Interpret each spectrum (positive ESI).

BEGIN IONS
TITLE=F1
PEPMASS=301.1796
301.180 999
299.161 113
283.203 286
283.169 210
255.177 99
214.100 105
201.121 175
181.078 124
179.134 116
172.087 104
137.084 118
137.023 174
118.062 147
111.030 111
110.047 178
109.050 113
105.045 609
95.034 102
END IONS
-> Precursor loses H2O to 283.169. Formula: undetermined. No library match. Retention 3.3 min.

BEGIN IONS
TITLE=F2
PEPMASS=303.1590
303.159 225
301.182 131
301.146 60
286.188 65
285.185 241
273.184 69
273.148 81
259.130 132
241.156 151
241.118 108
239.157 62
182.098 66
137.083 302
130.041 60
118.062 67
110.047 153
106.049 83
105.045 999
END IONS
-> Ion formula probably C18H23O4+. The call may need more than this one scan. Much of the strong signal is not assigned to this ion. Retention 3.0 min.

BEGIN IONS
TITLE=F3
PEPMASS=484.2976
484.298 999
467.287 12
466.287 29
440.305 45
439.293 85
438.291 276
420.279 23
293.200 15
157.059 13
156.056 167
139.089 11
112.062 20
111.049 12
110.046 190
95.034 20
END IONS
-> Precursor loses H2O to 466.287, CH2O2 to 438.291. Formula: undetermined. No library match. Retention 3.2 min.

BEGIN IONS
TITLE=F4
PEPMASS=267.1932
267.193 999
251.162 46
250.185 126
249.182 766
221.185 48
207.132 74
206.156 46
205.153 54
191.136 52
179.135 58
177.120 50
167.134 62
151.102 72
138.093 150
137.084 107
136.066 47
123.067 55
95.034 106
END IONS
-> Precursor loses H2O to 249.182. Formula: undetermined. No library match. Retention 3.1 min.

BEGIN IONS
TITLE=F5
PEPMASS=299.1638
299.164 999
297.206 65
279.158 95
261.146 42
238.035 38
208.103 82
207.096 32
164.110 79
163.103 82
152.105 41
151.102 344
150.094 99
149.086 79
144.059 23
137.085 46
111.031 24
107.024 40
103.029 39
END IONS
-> Precursor loses HF to 279.158. Formula: undetermined. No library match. Retention 3.0 min.

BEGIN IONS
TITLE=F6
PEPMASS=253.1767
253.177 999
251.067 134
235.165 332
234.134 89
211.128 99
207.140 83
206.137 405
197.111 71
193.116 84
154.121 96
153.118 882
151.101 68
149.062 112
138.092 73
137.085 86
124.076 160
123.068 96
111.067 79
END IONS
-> Precursor loses H2O to 235.165. Formula: undetermined. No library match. Retention 3.0 min.

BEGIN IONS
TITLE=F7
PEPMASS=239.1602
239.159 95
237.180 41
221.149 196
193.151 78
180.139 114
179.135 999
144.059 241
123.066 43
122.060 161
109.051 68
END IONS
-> Precursor loses H2O to 221.149. Formula: undetermined. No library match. Retention 3.0 min.

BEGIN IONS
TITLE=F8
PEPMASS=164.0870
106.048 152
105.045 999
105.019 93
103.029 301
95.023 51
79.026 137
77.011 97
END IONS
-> Formula: undetermined. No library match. Retention 3.0 min.

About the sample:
Source given for the study: Several mushrooms species
Instrument: impact HD
Study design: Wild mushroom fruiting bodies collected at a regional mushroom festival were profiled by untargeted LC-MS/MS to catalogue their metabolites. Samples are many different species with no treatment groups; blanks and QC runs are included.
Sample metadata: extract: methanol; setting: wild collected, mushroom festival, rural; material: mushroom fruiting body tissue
Dataset: Mount Pisgah Mushrooms 2019 Samples
